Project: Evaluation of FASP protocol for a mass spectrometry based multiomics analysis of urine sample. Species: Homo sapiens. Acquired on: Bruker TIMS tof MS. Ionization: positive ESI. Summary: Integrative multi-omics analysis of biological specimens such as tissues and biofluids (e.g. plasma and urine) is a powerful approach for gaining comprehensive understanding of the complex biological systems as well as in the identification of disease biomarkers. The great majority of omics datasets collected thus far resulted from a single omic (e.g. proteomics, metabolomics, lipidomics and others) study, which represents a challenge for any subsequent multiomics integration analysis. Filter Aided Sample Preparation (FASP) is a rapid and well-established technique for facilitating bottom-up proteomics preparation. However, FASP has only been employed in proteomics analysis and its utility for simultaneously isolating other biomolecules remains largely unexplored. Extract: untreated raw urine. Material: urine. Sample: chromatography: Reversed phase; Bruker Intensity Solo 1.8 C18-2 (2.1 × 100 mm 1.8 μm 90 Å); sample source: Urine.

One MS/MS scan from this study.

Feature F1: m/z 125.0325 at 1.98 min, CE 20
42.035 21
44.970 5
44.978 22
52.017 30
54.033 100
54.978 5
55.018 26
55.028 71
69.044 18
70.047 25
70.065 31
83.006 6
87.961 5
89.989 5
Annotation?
The ion is C5H5N2O2+. This scan alone may not settle the call. Confidence 0.97.
Assigned peaks: 42.035 = C2H4N+ loss of C3HNO2; 52.017 = C3H2N+ loss of C2H3NO2; 54.033 = C3H4N+ loss of C2HNO2; 55.018 = C3H3O+ loss of C2H2N2O; 55.028 = C2H3N2+ loss of C3H2O2; 69.044 = C3H5N2+ loss of C2O2
